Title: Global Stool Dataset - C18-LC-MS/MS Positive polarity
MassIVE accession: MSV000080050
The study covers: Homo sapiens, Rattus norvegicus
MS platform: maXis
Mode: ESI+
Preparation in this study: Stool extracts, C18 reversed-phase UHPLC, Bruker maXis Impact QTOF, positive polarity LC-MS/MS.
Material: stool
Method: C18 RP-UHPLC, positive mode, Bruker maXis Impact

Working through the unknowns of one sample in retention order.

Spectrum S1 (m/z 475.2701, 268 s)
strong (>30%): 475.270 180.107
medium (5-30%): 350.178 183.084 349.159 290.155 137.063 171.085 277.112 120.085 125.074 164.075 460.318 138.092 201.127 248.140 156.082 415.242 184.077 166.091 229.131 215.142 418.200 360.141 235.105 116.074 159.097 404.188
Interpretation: Low-mass fragments fit 138.092 C8H12NO+.

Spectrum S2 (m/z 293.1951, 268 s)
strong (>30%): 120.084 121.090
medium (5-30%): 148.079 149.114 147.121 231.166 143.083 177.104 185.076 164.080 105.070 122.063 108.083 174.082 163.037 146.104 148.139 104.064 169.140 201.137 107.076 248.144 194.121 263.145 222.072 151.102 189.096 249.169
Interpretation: Low-mass fragments fit 105.070 C8H9+.

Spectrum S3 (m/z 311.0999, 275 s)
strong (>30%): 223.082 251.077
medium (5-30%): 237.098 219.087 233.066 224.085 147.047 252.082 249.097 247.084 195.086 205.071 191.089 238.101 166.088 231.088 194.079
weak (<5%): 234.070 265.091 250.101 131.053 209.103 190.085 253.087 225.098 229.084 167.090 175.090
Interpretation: Mass differences fit C2H4O2 to 251.077, C2H2O3 to 237.098.

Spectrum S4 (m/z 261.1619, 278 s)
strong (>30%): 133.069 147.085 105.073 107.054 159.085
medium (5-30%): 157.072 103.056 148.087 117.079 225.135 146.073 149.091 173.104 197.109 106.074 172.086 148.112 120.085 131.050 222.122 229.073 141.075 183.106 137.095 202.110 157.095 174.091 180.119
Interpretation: Not annotated.

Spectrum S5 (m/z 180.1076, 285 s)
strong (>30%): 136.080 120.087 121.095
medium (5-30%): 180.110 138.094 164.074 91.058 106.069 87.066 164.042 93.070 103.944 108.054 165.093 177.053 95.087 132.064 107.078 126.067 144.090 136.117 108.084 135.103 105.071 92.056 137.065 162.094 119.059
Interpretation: Mass differences fit C2H4O2 to 120.087.

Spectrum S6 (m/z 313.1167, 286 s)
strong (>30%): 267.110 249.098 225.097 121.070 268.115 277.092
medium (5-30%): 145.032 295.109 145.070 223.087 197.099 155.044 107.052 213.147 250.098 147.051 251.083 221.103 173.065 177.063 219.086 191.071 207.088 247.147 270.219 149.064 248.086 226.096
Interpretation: Ion formula probably C17H17N2O4+.

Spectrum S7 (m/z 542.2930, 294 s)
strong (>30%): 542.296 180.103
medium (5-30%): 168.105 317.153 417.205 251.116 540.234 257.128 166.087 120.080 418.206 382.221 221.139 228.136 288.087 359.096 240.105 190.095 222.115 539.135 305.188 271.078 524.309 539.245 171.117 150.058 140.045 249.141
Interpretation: Low-mass fragments fit 171.117 C13H15+, 120.080 C8H10N+.

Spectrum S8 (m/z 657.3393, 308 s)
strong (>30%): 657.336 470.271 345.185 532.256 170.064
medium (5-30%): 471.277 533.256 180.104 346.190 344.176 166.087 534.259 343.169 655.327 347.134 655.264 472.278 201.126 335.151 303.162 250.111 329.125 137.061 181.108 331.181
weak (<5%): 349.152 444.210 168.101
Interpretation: Ion formula probably C35H54KO9+. Another ion of the same compound would help confirm this.

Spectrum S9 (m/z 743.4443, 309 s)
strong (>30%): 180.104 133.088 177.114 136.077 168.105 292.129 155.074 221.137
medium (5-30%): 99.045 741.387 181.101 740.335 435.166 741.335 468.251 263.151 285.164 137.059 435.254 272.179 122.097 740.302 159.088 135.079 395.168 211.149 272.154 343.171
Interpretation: Low-mass fragments fit 136.077 C8H10NO+, 122.097 C8H12N+, 99.045 C5H7O2+.

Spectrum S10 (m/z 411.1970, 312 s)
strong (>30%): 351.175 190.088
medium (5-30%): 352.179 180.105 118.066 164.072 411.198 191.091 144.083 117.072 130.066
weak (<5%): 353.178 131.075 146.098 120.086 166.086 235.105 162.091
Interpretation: Ion formula probably C19H32NaO8+. The call may need more than this one scan. Some main peaks are unassigned, so the spectrum may be mixed.

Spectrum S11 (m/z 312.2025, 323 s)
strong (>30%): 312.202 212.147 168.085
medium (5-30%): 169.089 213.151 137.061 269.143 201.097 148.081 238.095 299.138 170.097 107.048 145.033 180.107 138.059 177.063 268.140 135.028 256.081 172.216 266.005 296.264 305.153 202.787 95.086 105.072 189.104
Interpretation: Low-mass fragments fit 95.086 C7H11+.

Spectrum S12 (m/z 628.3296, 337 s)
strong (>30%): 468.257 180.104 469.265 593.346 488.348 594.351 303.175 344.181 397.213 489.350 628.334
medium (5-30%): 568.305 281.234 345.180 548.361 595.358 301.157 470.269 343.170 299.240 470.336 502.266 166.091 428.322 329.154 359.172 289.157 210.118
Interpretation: Mass differences fit C2H4O2 to 568.305, HPO3 to 548.361.

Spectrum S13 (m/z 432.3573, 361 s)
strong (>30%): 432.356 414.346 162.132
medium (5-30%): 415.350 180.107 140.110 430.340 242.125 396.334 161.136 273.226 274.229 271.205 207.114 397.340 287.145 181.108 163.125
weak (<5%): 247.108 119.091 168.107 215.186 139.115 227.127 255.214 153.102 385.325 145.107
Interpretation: Ion formula probably C26H46N3O2+. This scan alone may not settle the call.

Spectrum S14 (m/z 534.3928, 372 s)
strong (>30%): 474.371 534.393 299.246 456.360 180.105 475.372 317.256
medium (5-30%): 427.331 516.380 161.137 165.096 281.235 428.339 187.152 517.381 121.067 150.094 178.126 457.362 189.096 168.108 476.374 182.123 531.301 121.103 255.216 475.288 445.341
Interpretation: Mass differences fit H2O to 516.380, C2H4O2 to 474.371.

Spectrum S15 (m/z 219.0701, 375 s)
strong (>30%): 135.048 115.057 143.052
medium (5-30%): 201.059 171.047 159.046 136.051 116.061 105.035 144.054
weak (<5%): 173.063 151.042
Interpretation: Mass differences fit H2O to 201.059. Tentative formulas, best first: C9H15O4S+ (score 0.53, explains 86%). Under C9H15O4S+: main product ions: 201.059 C9H13O3S+, 173.063 C8H13O2S+, 171.047 C8H11O2S+, 159.046 C7H11O2S+, 143.052 C7H11OS+, 135.048 C5H11O2S+, 115.057 C6H11S+, 105.035 C4H9OS+.

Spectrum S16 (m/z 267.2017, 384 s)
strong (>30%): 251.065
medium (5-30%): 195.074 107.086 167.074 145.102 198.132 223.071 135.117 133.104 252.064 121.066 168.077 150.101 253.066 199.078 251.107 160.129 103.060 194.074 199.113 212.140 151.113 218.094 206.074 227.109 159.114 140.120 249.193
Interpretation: Unknown.

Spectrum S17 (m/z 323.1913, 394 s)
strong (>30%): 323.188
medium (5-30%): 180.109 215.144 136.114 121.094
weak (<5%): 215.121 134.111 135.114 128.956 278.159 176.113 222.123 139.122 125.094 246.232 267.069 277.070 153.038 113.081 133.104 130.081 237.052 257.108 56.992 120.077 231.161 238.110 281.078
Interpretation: Low-mass fragments fit 113.081 C4H9N4+.

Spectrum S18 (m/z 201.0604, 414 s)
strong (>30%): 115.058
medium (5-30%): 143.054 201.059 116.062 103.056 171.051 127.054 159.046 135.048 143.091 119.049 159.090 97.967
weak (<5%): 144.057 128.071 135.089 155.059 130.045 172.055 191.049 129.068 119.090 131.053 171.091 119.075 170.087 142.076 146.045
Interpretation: Low-mass fragments fit 127.054 C10H7+.

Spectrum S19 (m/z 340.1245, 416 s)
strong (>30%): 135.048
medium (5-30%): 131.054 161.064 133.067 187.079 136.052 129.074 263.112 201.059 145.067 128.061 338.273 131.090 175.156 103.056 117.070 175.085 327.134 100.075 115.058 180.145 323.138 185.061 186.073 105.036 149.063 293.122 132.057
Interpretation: Low-mass fragments fit 117.070 C9H9+. Tentative formulas, best first: C13H26NO5S2+ (score 0.13, explains 78%).
